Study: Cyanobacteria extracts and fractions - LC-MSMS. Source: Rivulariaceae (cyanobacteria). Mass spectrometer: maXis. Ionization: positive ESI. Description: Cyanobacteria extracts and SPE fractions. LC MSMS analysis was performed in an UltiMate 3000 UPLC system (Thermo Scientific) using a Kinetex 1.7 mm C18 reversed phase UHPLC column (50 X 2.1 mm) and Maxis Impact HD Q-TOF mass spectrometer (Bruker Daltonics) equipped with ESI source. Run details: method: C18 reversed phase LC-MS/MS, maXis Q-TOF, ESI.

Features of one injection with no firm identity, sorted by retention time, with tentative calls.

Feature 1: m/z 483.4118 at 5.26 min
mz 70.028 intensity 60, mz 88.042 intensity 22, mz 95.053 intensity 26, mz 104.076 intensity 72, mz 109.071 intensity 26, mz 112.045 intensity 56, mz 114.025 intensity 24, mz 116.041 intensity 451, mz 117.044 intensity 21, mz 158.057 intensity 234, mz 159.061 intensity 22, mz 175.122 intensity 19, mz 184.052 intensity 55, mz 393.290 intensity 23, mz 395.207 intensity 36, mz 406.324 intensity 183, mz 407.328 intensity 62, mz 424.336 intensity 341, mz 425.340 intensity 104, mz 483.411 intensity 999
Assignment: Mass differences fit C3H9N to 424.336. Small ions: 70.028 C3H4NO+.

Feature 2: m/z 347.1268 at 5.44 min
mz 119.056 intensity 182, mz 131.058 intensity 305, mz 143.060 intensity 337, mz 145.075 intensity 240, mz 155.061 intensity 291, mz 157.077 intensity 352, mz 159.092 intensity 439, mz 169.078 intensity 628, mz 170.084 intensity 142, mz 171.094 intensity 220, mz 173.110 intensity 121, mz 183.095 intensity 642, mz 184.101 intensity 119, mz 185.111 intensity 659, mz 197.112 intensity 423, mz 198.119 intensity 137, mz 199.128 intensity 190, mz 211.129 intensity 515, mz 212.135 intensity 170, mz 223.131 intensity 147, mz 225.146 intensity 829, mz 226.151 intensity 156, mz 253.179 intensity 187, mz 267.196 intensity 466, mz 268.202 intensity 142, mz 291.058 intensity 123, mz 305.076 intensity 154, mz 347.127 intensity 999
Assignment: Mass differences fit C3H6 to 305.076, C6H8O6 to 171.094.

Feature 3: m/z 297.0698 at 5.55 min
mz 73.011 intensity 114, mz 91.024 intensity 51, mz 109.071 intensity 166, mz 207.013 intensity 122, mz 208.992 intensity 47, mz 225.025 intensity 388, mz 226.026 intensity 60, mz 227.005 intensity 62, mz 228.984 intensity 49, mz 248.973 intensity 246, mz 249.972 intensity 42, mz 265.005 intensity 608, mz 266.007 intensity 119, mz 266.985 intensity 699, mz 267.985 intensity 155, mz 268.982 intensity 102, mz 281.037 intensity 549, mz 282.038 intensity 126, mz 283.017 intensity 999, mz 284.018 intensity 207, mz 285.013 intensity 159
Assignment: Likely metal adduct ion. (p = 0.70)

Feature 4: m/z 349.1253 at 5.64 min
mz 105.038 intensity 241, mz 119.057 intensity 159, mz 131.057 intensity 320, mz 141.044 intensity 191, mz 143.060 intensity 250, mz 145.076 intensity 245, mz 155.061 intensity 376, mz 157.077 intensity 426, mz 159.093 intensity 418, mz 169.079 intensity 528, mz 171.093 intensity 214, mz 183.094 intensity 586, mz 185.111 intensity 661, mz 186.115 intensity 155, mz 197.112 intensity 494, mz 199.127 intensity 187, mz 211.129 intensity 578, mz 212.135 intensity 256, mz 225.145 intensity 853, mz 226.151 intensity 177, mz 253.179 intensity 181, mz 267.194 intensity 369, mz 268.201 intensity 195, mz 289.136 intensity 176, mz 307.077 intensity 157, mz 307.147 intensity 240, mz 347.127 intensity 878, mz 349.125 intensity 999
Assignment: Mass differences fit C3H6 to 307.077.

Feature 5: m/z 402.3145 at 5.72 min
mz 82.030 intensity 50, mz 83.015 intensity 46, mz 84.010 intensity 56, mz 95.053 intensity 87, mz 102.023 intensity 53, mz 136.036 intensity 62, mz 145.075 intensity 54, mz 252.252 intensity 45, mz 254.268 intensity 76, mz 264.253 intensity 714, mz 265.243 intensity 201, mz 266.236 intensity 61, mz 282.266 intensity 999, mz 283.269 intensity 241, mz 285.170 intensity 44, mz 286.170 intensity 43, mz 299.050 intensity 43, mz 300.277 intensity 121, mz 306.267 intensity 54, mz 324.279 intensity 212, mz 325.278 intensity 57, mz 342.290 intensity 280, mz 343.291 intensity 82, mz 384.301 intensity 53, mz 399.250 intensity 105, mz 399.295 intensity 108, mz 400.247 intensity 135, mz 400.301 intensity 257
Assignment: Mass differences fit C2H4O2 to 342.290. Small ions: 82.030 C4H4NO+.

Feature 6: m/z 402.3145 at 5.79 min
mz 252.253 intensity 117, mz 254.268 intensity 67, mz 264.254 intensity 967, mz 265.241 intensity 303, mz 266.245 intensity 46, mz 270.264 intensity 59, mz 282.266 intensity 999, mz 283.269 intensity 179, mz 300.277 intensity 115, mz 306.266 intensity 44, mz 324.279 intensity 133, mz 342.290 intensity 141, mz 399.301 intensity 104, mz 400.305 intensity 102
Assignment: Mass differences fit C2H4O2 to 342.290. Candidate ion formulas, none certain: C24H40N3O2+, score 0.81. The first would be C24H39N3O2 as [M+H]+.

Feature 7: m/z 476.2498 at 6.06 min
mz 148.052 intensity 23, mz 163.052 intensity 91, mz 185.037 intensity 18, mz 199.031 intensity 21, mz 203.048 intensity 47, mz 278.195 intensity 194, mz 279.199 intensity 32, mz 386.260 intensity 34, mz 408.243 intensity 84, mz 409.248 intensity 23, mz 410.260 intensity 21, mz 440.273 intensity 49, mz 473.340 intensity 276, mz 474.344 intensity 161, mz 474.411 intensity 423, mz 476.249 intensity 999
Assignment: Best ion formula, uncertain: C29H35ClN3O+.

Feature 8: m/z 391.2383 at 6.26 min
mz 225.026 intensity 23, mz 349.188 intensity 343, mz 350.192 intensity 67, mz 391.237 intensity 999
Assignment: Best ion formula, uncertain: C25H31N2O2+. (p = 0.68).
Assigned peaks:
349.188 C22H25N2O2+ (C3H6 lost)
391.237 precursor

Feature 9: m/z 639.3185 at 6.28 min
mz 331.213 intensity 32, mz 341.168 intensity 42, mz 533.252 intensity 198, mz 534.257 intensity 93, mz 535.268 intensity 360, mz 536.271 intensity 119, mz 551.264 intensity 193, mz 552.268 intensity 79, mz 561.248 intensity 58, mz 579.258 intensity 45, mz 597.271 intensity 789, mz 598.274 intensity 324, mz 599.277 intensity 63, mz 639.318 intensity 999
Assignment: No confident match or formula.

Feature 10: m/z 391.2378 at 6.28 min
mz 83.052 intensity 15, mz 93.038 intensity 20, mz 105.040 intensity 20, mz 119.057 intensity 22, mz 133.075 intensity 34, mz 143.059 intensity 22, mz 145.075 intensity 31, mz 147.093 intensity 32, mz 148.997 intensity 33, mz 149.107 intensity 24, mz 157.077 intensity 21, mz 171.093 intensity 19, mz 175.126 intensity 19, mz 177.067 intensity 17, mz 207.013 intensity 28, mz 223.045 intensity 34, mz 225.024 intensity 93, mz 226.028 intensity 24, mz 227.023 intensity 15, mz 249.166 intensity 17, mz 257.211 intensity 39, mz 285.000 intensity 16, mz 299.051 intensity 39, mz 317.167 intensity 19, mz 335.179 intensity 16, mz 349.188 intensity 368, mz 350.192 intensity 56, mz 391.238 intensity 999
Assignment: Mass differences fit C3H6 to 349.188. Small ions: 149.107 C9H13N2+.

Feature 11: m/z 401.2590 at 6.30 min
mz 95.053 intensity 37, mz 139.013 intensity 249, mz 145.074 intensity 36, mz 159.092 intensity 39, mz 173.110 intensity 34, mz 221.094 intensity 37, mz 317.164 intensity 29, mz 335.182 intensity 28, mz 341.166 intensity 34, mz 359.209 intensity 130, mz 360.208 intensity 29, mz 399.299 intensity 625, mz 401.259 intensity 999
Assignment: Mass differences fit C3H6 to 359.209. Small ions: 139.013 C5H3N2O3+.

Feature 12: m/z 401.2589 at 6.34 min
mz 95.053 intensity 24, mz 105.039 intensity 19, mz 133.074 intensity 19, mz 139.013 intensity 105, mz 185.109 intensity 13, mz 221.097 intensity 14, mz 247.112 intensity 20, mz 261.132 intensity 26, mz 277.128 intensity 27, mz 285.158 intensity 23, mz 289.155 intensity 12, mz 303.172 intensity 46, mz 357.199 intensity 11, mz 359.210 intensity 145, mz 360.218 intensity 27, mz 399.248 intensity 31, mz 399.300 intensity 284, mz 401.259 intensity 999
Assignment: Mass differences fit C3H6 to 359.210. Small ions: 139.013 C5H3N2O3+.

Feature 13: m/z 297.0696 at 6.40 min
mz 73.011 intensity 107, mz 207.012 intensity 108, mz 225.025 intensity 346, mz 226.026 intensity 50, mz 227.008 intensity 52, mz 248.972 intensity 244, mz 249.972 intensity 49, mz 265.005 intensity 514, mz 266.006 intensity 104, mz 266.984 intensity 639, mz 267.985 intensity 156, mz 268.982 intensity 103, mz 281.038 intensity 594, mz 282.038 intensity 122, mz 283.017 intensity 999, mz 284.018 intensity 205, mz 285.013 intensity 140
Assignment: Likely metal adduct ion. (p = 0.70)

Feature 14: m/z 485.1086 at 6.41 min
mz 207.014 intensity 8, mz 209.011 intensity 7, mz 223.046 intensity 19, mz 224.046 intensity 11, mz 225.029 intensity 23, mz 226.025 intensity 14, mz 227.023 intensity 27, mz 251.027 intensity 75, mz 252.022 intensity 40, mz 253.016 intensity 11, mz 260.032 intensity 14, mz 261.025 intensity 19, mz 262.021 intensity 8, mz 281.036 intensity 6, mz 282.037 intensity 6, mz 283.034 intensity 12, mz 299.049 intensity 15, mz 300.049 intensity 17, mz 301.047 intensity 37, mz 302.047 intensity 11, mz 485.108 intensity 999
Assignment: Best ion formula, uncertain: C22H22NaO11+. This scan alone may not settle the call. (p = 0.75).
Assigned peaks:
207.014 C6H7O8+
223.046 C7H11O8+
253.016 C5H10NaO10+
261.025 C9H9O9+
485.108 precursor

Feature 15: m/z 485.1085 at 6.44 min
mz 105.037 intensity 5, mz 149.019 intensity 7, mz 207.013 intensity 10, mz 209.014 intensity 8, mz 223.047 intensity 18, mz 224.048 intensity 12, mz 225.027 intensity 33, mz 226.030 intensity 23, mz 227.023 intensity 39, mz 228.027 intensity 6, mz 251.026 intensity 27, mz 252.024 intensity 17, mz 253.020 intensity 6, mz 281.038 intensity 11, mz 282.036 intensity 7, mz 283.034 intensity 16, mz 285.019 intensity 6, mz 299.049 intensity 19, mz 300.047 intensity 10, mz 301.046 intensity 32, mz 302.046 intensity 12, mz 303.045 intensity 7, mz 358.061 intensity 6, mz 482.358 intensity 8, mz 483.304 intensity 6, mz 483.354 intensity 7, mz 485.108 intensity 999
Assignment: Best ion formula, uncertain: C22H22NaO11+. This scan alone may not settle the call.

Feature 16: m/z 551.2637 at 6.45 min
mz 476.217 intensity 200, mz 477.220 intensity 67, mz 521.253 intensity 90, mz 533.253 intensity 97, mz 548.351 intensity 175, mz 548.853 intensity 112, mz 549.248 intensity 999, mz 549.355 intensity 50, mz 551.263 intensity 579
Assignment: Candidate ion formulas, none certain: C27H39N2O10+, score 0.30; C30H40NaO8+, score 0.25.

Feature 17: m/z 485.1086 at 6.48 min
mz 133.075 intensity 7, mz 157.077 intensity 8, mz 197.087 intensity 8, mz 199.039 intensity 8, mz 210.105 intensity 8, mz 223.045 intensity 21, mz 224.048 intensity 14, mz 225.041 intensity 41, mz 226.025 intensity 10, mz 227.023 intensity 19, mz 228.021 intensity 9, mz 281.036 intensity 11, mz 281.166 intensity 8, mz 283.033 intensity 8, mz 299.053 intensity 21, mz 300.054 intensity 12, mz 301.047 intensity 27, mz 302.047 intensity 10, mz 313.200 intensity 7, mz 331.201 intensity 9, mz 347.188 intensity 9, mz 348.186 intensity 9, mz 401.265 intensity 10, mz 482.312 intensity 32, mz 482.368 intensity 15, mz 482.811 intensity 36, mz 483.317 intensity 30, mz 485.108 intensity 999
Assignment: Best ion formula, uncertain: C22H22NaO11+.

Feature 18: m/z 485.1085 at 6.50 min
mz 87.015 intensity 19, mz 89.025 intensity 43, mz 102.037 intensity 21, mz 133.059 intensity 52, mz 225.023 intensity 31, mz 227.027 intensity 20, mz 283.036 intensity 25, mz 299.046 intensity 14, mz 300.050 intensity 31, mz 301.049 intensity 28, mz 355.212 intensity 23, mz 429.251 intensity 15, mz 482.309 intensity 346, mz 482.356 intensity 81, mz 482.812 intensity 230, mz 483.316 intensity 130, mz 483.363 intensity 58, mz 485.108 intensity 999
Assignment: Best ion formula, uncertain: C22H22NaO11+. This scan alone may not settle the call.

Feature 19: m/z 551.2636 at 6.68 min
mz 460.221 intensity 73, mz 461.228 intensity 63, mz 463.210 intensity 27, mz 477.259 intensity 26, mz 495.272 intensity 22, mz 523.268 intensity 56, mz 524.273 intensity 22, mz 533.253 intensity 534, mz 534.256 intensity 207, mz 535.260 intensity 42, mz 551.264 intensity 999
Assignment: Candidate ion formulas, none certain: C27H39N2O10+, score 0.74. The first would be C27H38N2O10 as [M+H]+. If C27H39N2O10+: fragments: 533.253 C27H37N2O9+, 523.268 C26H39N2O9+, 495.272 C25H39N2O8+, 477.259 C25H37N2O7+, 463.210 C23H31N2O8+, 461.228 C24H33N2O7+.
